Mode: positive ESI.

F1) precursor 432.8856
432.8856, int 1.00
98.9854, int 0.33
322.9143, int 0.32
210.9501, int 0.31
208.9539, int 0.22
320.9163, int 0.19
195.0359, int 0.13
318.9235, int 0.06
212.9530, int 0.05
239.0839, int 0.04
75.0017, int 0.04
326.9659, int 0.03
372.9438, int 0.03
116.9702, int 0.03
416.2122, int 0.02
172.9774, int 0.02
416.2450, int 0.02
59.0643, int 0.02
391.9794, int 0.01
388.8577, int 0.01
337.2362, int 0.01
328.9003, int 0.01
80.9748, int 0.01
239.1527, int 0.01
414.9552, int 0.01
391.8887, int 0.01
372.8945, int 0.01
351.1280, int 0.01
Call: Likely inorganic or metal-containing ion. It comes off at 0.8 min.

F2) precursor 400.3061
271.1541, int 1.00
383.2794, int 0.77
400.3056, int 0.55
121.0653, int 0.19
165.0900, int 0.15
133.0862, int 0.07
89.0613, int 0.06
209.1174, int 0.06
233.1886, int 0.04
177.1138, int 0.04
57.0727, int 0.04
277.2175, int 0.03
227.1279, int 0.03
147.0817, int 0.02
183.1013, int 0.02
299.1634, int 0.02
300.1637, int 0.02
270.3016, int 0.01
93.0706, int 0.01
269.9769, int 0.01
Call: Tentatively Triton X-45(n=4), CC(C)(C)CC(C)(C)c1ccc(OCCOCCOCCOCCO)cc1 (C22H38O5, [M+NH4]+). Likely class: Benzene and substituted derivatives. It comes off at 1.2 min.
Ranked candidates for C22H38O5 [M+NH4]+: Triton X-45(n=4), CC(C)(C)CC(C)(C)c1ccc(OCCOCCOCCOCCO)cc1 (0.69); CCCCCC(C)(C)c1ccc(OCCOCCOCCOCCO)cc1 (0.03); something else (0.28)

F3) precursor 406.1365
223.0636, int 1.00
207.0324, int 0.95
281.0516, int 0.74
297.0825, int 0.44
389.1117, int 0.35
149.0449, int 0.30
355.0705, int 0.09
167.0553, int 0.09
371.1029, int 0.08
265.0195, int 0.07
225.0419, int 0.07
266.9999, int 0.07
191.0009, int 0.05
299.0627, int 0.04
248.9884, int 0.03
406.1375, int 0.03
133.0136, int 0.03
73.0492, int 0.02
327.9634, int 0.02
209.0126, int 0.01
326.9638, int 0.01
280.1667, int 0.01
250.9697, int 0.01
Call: Likely siloxane background ion. It comes off at 1.3 min.

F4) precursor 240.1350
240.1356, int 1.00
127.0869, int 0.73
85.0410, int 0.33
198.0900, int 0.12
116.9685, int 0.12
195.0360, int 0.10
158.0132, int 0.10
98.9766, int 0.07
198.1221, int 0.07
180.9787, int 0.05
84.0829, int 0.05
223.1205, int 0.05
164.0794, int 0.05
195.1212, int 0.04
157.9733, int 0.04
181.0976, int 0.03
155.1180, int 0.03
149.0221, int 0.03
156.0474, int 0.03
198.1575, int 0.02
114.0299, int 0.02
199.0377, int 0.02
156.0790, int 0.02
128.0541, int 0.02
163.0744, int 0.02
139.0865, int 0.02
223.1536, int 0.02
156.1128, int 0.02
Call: Precursor loses C3H6 to 198.0900. By mass alone: 85.0410 C3H5N2O+. It comes off at 1.3 min.

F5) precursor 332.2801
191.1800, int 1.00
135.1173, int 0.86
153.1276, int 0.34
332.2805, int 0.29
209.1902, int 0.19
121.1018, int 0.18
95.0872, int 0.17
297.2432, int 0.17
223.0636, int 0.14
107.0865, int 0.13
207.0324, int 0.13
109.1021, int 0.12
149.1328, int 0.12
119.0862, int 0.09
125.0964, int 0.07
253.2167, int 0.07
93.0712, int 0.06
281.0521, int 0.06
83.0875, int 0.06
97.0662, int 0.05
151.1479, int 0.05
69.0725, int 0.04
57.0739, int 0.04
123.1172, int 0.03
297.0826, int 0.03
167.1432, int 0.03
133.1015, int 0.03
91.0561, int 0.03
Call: C18H38NO4+; most likely C18H34O4 as [M+NH4]+. No structure assigned. It comes off at 0.8 min.
Ranked candidates for C18H34O4 [M+NH4]+: CC(C)CC(C)(C#CC(C)(CC(C)C)OCCO)OCCO (0.49); 2-(2-hydroxyethoxy)ethyl (Z)-tetradec-9-enoate, CCCCC=CCCCCCCCC(=O)OCCOCCO (0.04); something else (0.47)

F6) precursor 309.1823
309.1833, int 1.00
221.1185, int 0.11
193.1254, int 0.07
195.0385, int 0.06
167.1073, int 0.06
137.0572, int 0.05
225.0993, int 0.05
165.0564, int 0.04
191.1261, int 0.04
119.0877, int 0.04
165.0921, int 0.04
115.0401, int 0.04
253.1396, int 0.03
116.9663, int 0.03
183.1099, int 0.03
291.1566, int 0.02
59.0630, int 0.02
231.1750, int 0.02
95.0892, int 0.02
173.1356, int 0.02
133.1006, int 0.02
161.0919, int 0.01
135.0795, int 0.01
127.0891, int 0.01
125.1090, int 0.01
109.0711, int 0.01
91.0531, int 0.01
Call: Tentative composition C16H30KO3+. Another ion of the same compound would help confirm this. It comes off at 0.8 min.

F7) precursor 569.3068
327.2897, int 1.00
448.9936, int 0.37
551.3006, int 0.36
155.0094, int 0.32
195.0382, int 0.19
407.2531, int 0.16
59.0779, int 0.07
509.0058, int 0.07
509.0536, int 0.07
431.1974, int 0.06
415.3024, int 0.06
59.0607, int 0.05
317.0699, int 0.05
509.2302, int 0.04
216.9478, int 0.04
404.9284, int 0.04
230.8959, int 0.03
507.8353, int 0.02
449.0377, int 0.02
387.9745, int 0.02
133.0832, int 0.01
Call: Precursor loses H2O to 551.3006, C6H10O5 to 407.2531. By mass alone: 59.0607 C2H7N2+. It comes off at 1.4 min.

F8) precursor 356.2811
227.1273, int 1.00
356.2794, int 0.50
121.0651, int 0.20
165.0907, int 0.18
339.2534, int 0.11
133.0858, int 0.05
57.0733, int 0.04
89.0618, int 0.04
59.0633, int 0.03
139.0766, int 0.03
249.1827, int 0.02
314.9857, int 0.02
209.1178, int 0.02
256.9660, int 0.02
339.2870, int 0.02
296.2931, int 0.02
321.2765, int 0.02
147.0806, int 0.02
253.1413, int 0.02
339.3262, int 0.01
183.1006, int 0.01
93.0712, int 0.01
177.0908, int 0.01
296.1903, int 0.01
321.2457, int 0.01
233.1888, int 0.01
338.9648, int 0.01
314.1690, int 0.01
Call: Tentatively CC(C)(C)CC(C)(C)c1ccc(OCCOCCOCCO)cc1 (C20H34O4, [M+NH4]+). It comes off at 1.2 min.
Ranked candidates for C20H34O4 [M+NH4]+: CC(C)(C)CC(C)(C)c1ccc(OCCOCCOCCO)cc1 (0.62); CCCCCC(C)(C)c1ccc(OCCOCCOCCO)cc1 (0.06); something else (0.32)

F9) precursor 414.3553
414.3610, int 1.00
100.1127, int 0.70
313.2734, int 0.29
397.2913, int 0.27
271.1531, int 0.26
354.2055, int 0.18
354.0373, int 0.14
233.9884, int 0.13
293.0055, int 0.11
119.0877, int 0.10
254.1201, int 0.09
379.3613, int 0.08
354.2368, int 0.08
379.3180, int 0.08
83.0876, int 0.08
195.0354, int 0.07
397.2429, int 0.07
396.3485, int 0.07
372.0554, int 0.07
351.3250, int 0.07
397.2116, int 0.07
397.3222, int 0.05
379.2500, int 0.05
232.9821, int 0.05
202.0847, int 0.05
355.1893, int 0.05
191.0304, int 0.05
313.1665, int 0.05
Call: Precursor loses H2O + NH3 to 379.3180. By mass alone: 100.1127 C6H14N+. It comes off at 0.9 min.

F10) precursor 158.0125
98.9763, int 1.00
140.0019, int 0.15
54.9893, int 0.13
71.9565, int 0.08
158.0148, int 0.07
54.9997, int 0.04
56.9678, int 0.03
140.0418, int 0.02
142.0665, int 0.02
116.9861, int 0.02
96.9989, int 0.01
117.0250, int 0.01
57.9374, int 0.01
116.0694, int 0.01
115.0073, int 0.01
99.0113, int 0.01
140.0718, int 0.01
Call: Likely inorganic or metal-containing ion. It comes off at 1.0 min.

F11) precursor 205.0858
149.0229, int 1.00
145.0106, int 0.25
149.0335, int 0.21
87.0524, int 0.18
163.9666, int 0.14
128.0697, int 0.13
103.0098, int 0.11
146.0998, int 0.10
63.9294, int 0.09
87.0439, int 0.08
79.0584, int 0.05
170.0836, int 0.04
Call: Tentative composition C12H13O3+. It comes off at 1.1 min.

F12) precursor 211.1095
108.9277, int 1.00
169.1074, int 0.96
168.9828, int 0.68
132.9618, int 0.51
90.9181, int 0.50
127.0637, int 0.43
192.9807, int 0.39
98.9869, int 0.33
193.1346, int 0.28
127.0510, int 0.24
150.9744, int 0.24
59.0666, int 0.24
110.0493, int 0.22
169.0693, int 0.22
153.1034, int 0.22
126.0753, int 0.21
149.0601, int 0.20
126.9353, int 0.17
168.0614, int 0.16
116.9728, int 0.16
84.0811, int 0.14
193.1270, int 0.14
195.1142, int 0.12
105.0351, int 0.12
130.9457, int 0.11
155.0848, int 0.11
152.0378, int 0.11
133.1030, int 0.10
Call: By mass alone: 153.1034 C8H13N2O+, 84.0811 C5H10N+. It comes off at 1.1 min.

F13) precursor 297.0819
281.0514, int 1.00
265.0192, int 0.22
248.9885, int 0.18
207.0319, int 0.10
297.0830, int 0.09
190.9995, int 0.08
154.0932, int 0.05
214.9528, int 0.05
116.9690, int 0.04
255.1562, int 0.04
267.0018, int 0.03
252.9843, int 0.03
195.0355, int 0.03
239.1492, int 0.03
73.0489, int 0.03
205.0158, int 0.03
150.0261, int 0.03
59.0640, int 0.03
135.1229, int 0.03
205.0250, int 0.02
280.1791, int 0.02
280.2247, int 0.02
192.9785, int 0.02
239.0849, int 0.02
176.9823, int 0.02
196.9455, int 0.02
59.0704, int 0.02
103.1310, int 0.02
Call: Likely siloxane background ion. It comes off at 1.3 min.

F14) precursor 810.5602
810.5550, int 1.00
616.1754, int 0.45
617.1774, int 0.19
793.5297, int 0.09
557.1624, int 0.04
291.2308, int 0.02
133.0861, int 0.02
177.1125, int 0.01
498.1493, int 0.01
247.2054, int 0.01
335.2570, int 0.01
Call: C41H80NO14+; most likely C41H76O14 as [M+NH4]+. No structure assigned. It comes off at 1.2 min.

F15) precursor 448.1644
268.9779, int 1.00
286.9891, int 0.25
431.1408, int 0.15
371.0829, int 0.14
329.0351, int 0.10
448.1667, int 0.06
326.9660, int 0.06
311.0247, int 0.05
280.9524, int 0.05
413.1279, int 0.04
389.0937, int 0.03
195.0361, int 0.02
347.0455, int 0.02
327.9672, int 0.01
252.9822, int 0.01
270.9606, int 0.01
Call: Precursor loses NH3 to 431.1408. It comes off at 1.6 min.

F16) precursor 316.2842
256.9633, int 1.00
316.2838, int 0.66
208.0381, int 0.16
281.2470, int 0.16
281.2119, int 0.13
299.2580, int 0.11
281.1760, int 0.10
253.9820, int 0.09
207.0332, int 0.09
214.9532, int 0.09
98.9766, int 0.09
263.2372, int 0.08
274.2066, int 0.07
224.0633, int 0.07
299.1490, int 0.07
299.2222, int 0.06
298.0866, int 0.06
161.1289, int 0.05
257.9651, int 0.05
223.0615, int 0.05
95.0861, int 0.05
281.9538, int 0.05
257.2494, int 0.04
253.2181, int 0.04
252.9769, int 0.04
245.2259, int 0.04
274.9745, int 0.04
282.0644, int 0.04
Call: Tentative composition C18H38NO3+. It comes off at 0.8 min.

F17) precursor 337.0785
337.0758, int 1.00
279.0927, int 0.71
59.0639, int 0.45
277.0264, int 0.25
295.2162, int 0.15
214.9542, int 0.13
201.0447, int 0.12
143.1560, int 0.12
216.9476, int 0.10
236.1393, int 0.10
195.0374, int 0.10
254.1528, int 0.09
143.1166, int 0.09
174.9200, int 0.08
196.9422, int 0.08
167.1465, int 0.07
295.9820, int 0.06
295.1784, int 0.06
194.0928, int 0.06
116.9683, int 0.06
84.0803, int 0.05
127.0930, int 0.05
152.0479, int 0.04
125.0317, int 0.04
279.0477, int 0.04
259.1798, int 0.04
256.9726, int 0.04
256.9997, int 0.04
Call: By mass alone: 84.0803 C5H10N+. It comes off at 1.0 min.

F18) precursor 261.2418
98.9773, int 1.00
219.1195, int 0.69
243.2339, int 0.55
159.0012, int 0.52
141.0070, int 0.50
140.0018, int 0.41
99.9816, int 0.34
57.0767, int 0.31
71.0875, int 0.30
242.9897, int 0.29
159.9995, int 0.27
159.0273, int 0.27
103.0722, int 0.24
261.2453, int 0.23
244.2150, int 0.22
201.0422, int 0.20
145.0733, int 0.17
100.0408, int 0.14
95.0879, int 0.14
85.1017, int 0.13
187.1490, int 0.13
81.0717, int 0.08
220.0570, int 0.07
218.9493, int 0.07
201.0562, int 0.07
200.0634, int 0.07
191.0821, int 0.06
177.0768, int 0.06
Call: Precursor loses NH3 to 244.2150. By mass alone: 85.1017 C6H13+. It comes off at 1.3 min.

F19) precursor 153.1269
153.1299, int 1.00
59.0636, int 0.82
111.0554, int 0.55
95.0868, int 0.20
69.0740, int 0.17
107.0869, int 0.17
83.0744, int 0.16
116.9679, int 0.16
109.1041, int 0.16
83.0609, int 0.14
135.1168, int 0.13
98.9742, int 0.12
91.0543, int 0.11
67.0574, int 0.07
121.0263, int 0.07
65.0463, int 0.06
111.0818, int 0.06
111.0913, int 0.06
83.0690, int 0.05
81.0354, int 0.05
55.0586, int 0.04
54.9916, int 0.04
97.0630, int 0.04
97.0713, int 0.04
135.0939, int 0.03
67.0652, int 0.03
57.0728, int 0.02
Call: Precursor loses H2O to 135.1168. By mass alone: 111.0818 C7H11O+, 107.0869 C8H11+, 95.0868 C7H11+, 83.0609 C4H7N2+. It comes off at 0.8 min.

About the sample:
Species: Homo sapiens
Sample metadata: run type: standard
Study: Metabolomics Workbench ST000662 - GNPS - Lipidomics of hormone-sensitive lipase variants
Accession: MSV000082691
